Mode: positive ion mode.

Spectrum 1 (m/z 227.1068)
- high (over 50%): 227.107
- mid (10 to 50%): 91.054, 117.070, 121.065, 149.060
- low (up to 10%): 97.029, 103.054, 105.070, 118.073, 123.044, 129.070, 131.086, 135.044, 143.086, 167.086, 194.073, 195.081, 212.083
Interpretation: [M+H]+ of C15H14O2; best candidate, uncertain: Pinosylvin methyl ether, COc1cc(O)cc(C=Cc2ccccc2)c1. Likely class: Stilbenes. Estimated probability 0.65. Retention 4.8 min.
Annotated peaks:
  91.054 C7H7+
  97.029 C5H5O2+
  103.054 C8H7+
  105.070 C8H9+
  117.070 C9H9+
  121.065 C8H9O+
  123.044 C7H7O2+
  129.070 C10H9+ (C5H6O2 lost)
  131.086 C10H11+ (C5H4O2 lost)
  135.044 C8H7O2+ (C7H8 lost)
  143.086 C11H11+ (C4H4O2 lost)
  149.060 C9H9O2+ (C6H6 lost)
  167.086 C13H11+ (C2H4O2 lost)
  194.073 C14H10O+•
  195.081 C14H11O+ (CH4O lost)
  212.083 C14H12O2+•
  227.107 precursor
Chance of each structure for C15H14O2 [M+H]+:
  65% Pinosylvin methyl ether, COc1cc(O)cc(C=Cc2ccccc2)c1
  4% C=C1C(OC)=CC(=O)C1C=Cc1ccccc1
  3% 5-methoxy-2-[(E)-2-phenylethenyl]phenol, COc1ccc(C=Cc2ccccc2)c(O)c1
  28% none of these

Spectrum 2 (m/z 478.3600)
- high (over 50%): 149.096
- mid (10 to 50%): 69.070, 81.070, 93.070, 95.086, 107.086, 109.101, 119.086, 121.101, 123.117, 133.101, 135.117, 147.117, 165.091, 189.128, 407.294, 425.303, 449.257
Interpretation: Fragments with one fitting formula: 147.117 C11H15+, 135.117 C10H15+, 133.101 C10H13+, 123.117 C9H15+, 121.101 C9H13+, 119.086 C9H11+, 109.101 C8H13+, 107.086 C8H11+, 95.086 C7H11+, 93.070 C7H9+, 81.070 C6H9+, 69.070 C5H9+. Retention 4.9 min.

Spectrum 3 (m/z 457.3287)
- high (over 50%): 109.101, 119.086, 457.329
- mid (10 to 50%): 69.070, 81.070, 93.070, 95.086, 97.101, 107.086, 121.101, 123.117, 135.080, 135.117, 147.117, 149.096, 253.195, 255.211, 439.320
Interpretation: Tentative composition C29H45O4+. This scan alone may not settle the call. Estimated probability 0.55. Retention 4.8 min.
Annotated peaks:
  69.070 C5H9+
  81.070 C6H9+
  93.070 C7H9+
  95.086 C7H11+
  97.101 C7H13+
  107.086 C8H11+
  109.101 C8H13+
  119.086 C9H11+
  121.101 C9H13+
  123.117 C9H15+
  135.080 C9H11O+
  135.117 C10H15+
  147.117 C11H15+
  149.096 C10H13O+
  253.195 C19H25+
  255.211 C19H27+
  439.320 C29H43O3+ (H2O lost)
  457.329 precursor

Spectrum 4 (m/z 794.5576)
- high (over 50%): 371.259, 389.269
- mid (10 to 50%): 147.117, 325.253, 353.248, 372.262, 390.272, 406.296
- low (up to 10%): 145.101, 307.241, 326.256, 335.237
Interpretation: [2M+NH4]+ of C24H36O4; best candidate, uncertain: 3,12-Diketocholanic acid, CC(CCC(=O)O)C1CCC2C3CCC4CC(=O)CCC4(C)C3CC(=O)C12C. Likely class: Steroids and steroid derivatives. This ion alone may not settle the call. Estimated probability 0.59. Retention 4.8 min.
Annotated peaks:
  147.117 C11H15+
  325.253 C23H33O+
  335.237 C24H31O+
  353.248 C24H33O2+
  371.259 C24H35O3+
  389.269 C24H37O4+
  406.296 C24H40NO4+

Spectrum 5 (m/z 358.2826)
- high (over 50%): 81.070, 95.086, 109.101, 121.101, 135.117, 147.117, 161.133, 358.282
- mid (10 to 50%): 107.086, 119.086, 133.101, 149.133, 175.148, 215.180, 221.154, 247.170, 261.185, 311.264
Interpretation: Fragments with one fitting formula: 161.133 C12H17+, 149.133 C11H17+, 147.117 C11H15+, 135.117 C10H15+, 133.101 C10H13+, 121.101 C9H13+, 119.086 C9H11+, 109.101 C8H13+, 107.086 C8H11+, 95.086 C7H11+, 81.070 C6H9+. Retention 4.7 min.

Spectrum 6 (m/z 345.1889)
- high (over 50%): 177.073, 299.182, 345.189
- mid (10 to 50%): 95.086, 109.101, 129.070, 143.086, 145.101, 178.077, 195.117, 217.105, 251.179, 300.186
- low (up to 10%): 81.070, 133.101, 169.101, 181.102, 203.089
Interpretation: Likely formula C21H28O2S ([M+H]+, ion C21H29O2S+). Likely class: Prenol lipids. Estimated probability 0.86. Retention 4.9 min.
Annotated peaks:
  81.070 C6H9+
  95.086 C7H11+
  109.101 C8H13+
  129.070 C10H9+
  133.101 C10H13+
  143.086 C11H11+
  145.101 C11H13+
  169.101 C13H13+
  177.073 C11H13S+
  181.102 C14H13+
  195.117 C15H15+
  203.089 C13H15S+
  217.105 C14H17S+
  251.179 C19H23+ (C2H6O2S lost)
  299.182 C20H27S+ (CH2O2 lost)
  345.189 precursor

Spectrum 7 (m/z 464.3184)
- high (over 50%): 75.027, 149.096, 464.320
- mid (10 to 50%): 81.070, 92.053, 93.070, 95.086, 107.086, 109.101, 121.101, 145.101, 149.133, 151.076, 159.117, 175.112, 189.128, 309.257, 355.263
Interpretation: Likely formula C27H45NO3S ([M+H]+, ion C27H46NO3S+). Estimated probability 0.76. Retention 4.9 min.
Annotated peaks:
  75.027 C3H7S+
  81.070 C6H9+
  92.053 C3H10NS+
  93.070 C7H9+
  95.086 C7H11+
  107.086 C8H11+
  109.101 C8H13+
  121.101 C9H13+
  145.101 C11H13+
  149.096 C10H13O+
  149.133 C11H17+
  151.076 C9H11O2+
  159.117 C12H15+
  175.112 C12H15O+
  189.128 C13H17O+
  309.257 C23H33+
  355.263 C24H35O2+
  464.320 precursor
Chance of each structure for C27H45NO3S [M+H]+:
  22% CSCCNC(=O)CCC(C)C1CCC2C3CCC4CC(O)CCC4(C)C3CC(=O)C12C (in silico)
  78% none of these

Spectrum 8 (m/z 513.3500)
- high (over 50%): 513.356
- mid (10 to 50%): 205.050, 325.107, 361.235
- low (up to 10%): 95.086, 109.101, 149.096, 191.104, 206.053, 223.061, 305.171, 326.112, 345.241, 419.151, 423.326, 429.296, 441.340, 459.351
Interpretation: Fragments with one fitting formula: 109.101 C8H13+, 95.086 C7H11+. Retention 4.9 min.

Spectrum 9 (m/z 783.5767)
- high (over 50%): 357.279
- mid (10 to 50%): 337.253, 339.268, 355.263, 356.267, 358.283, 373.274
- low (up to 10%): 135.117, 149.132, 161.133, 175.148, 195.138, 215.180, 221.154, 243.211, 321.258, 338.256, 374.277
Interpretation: [M+H]+ of C48H78O8; a weak lead is CC(CCC(=O)O)C1CCC2C3C(O)CC4CC(OC(=O)CCC(C)C5CCC6C7C(O)CC8CC(O)CCC8(C)C7CC(O)C56C)CCC4(C)C3CCC12C or something close to it. Estimated probability 0.51. Retention 5.0 min.
Annotated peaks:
  135.117 C10H15+
  149.132 C11H17+
  161.133 C12H17+
  175.148 C13H19+
  195.138 C12H19O2+
  215.180 C16H23+
  221.154 C14H21O2+
  243.211 C18H27+
  321.258 C24H33+
  337.253 C24H33O+
  339.268 C24H35O+
  355.263 C24H35O2+
  357.279 C24H37O2+
  373.274 C24H37O3+
Chance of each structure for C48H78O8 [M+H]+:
  38% CC(CCC(=O)O)C1CCC2C3C(O)CC4CC(OC(=O)CCC(C)C5CCC6C7C(O)CC8CC(O)CCC8(C)C7CC(O)C56C)CCC4(C)C3CCC12C
  10% CC(CCC(=O)OC1CCC2(C)C(C1)CC(O)C1C2CC(O)C2(C)C(C(C)CCC(=O)O)CCC12)C1CCC2C3CCC4CC(O)CCC4(C)C3CC(O)C12C
  7% CC(CCC(=O)OC1CCC2(C)C(C1)CC(O)C1C2CC(O)C2(C)C(C(C)CCC(=O)O)CCC12)C1CCC2C3C(O)CC4CC(O)CCC4(C)C3CCC12C
  45% none of these

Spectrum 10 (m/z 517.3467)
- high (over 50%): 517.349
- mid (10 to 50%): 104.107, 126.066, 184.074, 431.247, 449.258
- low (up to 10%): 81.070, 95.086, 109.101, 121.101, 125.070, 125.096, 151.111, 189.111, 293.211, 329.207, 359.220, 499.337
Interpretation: Mass differences fit H2O to 499.337. Fragments with one fitting formula: 121.101 C9H13+, 109.101 C8H13+, 104.107 C5H14NO+, 95.086 C7H11+, 81.070 C6H9+. Commonly read as 104.107 (choline), though other structures fit. Retention 4.9 min.

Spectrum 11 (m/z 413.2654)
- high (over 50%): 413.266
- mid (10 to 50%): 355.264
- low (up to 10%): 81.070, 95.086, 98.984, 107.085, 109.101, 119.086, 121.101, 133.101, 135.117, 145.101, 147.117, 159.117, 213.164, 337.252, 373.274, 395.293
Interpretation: Likely formula C24H38O4 ([M+Na]+, ion C24H38NaO4+). Likely class: Steroids and steroid derivatives. Estimated probability 0.98. Retention 5.0 min.
Annotated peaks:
  81.070 C6H9+
  95.086 C7H11+
  107.085 C8H11+
  109.101 C8H13+
  119.086 C9H11+
  121.101 C9H13+
  133.101 C10H13+
  135.117 C10H15+
  145.101 C11H13+
  147.117 C11H15+
  159.117 C12H15+
  213.164 C16H21+
  355.264 C24H35O2+ (H3NaO2 lost)
  373.274 C24H37O3+ (HNaO lost)
  413.266 precursor
Chance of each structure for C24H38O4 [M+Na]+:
  21% Apocholic acid, CC(CCC(=O)O)C1CCC2=C3CCC4CC(O)CCC4(C)C3CC(O)C21C
  19% 3a,7k-chenodeoxy-cholic-acid, CC(CCC(=O)O)C1CCC2C3C(=O)CC4CC(O)CCC4(C)C3CCC12C
  6% 6beta-Hydroxy-3-oxo-5beta-cholan-24-oic Acid, CC(CCC(=O)O)C1CCC2C3CC(O)C4CC(=O)CCC4(C)C3CCC12C
  6% 3beta-Hydroxy-11-oxo-5beta-cholan-24-oic Acid, CC(CCC(=O)O)C1CCC2C3CCC4CC(O)CCC4(C)C3C(=O)CC12C
  48% none of these

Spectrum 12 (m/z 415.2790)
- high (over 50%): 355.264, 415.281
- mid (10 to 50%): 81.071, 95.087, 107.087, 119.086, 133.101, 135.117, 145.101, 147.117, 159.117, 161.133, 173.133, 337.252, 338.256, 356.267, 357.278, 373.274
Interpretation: Likely ChenoDeoxyCholic acid, CC(CCC(=O)O)C1CCC2C3C(O)CC4CC(O)CCC4(C)C3CCC12C or a close isomer (C24H40O4, [M+Na]+). Likely class: Steroids and steroid derivatives. Estimated probability 0.71. Retention 4.6 min.
Annotated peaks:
  119.086 C9H11+
  133.101 C10H13+
  135.117 C10H15+
  145.101 C11H13+
  147.117 C11H15+
  159.117 C12H15+
  161.133 C12H17+
  173.133 C13H17+
  355.264 C24H35O2+ (H5NaO2 lost)
  373.274 C24H37O3+ (H3NaO lost)
  415.281 precursor

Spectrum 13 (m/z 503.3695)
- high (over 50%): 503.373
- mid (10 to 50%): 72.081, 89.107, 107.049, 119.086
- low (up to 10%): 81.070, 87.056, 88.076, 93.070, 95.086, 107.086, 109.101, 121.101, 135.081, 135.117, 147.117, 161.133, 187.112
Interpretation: Tentative composition C31H51O5+. This scan alone may not settle the call. Estimated probability 0.81. Retention 4.8 min.
Annotated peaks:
  81.070 C6H9+
  93.070 C7H9+
  95.086 C7H11+
  107.049 C7H7O+
  107.086 C8H11+
  109.101 C8H13+
  119.086 C9H11+
  121.101 C9H13+
  135.081 C9H11O+
  135.117 C10H15+
  147.117 C11H15+
  161.133 C12H17+
  187.112 C13H15O+
  503.373 precursor

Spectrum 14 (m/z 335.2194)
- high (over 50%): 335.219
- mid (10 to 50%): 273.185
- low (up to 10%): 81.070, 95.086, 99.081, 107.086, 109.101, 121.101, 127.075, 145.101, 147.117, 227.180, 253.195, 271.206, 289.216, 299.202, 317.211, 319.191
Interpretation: Fragments with one fitting formula: 121.101 C9H13+, 109.101 C8H13+, 107.086 C8H11+, 95.086 C7H11+, 81.070 C6H9+. Retention 4.9 min.

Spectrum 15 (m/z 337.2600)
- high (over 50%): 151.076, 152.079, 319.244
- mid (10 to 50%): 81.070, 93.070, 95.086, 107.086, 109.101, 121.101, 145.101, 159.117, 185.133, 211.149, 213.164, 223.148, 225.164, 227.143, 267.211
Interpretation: Fragments with one fitting formula: 159.117 C12H15+, 145.101 C11H13+, 121.101 C9H13+, 109.101 C8H13+, 107.086 C8H11+, 95.086 C7H11+, 93.070 C7H9+, 81.070 C6H9+. Retention 5.0 min.

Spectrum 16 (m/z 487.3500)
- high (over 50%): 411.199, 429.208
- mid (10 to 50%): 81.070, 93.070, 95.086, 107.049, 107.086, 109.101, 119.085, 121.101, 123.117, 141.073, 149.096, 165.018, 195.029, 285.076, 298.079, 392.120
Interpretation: Fragments with one fitting formula: 123.117 C9H15+, 121.101 C9H13+, 119.085 C9H11+, 109.101 C8H13+, 107.086 C8H11+, 95.086 C7H11+, 93.070 C7H9+, 81.070 C6H9+. Retention 4.9 min.

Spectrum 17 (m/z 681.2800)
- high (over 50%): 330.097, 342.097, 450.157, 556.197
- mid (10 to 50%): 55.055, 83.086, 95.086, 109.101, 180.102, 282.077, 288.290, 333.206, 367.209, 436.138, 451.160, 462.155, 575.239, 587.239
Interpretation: Tentative composition C39H41N2O9+. Estimated probability 0.66. Retention 4.9 min.
Annotated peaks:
  55.055 C4H7+
  83.086 C6H11+
  95.086 C7H11+
  109.101 C8H13+
  180.102 C10H14NO2+
  282.077 C16H12NO4+
  330.097 C17H16NO6+
  333.206 C20H29O4+
  342.097 C18H16NO6+
  436.138 C24H22NO7+
  462.155 C26H24NO7+
  556.197 C32H30NO8+
  575.239 C32H35N2O8+
  587.239 C33H35N2O8+ (C6H6O lost)

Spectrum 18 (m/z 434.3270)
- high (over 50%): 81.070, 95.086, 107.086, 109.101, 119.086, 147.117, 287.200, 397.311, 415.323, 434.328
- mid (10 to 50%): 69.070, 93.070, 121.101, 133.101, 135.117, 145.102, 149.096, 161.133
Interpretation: Tentative composition C26H44NO4+. Estimated probability 0.78. Retention 4.8 min.
Annotated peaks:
  69.070 C5H9+
  81.070 C6H9+
  93.070 C7H9+
  95.086 C7H11+
  107.086 C8H11+
  109.101 C8H13+
  119.086 C9H11+
  121.101 C9H13+
  133.101 C10H13+
  135.117 C10H15+
  145.102 C11H13+
  147.117 C11H15+
  149.096 C10H13O+
  161.133 C12H17+
  287.200 C19H27O2+
  434.328 precursor

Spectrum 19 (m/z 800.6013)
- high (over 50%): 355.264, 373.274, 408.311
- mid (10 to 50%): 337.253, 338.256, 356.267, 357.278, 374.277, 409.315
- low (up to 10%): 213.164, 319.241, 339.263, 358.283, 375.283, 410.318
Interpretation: Tentative composition C48H82NO8+. This ion alone may not settle the call. Estimated probability 0.57. Retention 5.0 min.
Annotated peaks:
  213.164 C16H21+
  319.241 C24H31+
  337.253 C24H33O+
  355.264 C24H35O2+
  357.278 C24H37O2+
  373.274 C24H37O3+
  408.311 C24H42NO4+

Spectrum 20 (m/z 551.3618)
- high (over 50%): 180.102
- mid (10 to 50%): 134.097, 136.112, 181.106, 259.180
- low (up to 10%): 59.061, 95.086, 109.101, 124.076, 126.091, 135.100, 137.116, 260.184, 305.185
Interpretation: Fragments with one fitting formula: 136.112 C9H14N+, 134.097 C9H12N+. Retention 4.9 min.

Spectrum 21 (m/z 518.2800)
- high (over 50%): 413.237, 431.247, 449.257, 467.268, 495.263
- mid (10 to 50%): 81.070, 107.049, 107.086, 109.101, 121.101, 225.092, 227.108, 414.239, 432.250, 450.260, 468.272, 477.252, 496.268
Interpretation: Fragments with one fitting formula: 121.101 C9H13+, 109.101 C8H13+, 107.086 C8H11+, 81.070 C6H9+. Retention 4.7 min.

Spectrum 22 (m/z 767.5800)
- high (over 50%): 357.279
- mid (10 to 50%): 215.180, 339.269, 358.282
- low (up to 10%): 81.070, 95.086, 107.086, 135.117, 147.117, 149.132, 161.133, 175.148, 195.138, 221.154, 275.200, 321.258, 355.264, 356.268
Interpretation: [M+H]+ of C48H78O7; a weak lead is CC(CCC(=O)OC1CCC2(C)C(CCC3C2CC(O)C2(C)C(C(C)CCC(=O)O)CCC32)C1)C1CCC2C3CCC4CC(O)CCC4(C)C3CC(O)C12C or something close to it. Likely class: Steroids and steroid derivatives. Estimated probability 0.51. Retention 5.0 min.
Annotated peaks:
  81.070 C6H9+
  95.086 C7H11+
  107.086 C8H11+
  135.117 C10H15+
  147.117 C11H15+
  149.132 C11H17+
  161.133 C12H17+
  175.148 C13H19+
  195.138 C12H19O2+
  215.180 C16H23+
  221.154 C14H21O2+
  275.200 C18H27O2+
  321.258 C24H33+
  339.269 C24H35O+
  355.264 C24H35O2+
  357.279 C24H37O2+

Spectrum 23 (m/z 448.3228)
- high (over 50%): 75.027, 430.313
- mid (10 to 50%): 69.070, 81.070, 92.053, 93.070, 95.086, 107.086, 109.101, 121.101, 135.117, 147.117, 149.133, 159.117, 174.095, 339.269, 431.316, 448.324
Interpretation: Tentative composition C27H46NO2S+. Estimated probability 0.84. Retention 4.9 min.
Annotated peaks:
  69.070 C5H9+
  75.027 C3H7S+
  81.070 C6H9+
  92.053 C3H10NS+
  93.070 C7H9+
  95.086 C7H11+
  107.086 C8H11+
  109.101 C8H13+
  121.101 C9H13+
  135.117 C10H15+
  147.117 C11H15+
  149.133 C11H17+
  159.117 C12H15+
  174.095 C8H16NOS+
  339.269 C24H35O+
  430.313 C27H44NOS+ (H2O lost)
  448.324 precursor

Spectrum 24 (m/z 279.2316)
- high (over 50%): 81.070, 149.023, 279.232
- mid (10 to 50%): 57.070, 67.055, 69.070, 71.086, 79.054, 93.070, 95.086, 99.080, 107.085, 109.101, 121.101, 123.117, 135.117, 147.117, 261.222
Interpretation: The ion is C18H31O2+. Estimated probability 1.00. Retention 4.9 min.
Annotated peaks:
  57.070 C4H9+
  67.055 C5H7+
  69.070 C5H9+
  71.086 C5H11+
  79.054 C6H7+
  81.070 C6H9+
  93.070 C7H9+
  95.086 C7H11+
  99.080 C6H11O+
  107.085 C8H11+
  109.101 C8H13+
  121.101 C9H13+
  123.117 C9H15+
  135.117 C10H15+
  147.117 C11H15+
  261.222 C18H29O+ (H2O lost)
  279.232 precursor

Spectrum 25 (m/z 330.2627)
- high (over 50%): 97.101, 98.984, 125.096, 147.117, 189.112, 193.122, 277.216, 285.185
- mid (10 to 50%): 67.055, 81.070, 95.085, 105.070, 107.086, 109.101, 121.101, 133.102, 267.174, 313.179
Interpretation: Likely formula C18H32O4 ([M+NH4]+, ion C18H36NO4+). This scan alone may not settle the call. Estimated probability 0.75. Retention 4.7 min.
Annotated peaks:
  67.055 C5H7+
  81.070 C6H9+
  95.085 C7H11+
  97.101 C7H13+
  105.070 C8H9+
  107.086 C8H11+
  109.101 C8H13+
  121.101 C9H13+
  125.096 C8H13O+
  133.102 C10H13+
  147.117 C11H15+
  189.112 C9H17O4+
  277.216 C18H29O2+ (2 H2O + NH3 lost)

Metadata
Organism: Rattus norvegicus
MS platform: Q Exactive
Study design: Fecal metabolomics of male Sprague Dawley rats fed a control diet or a prebiotic diet (galactooligosaccharides and polydextrose) over several weeks. Samples were collected at two research sites, alongside environmental and blank controls.
Material: feces
Study: ONR RatStudy
Accession: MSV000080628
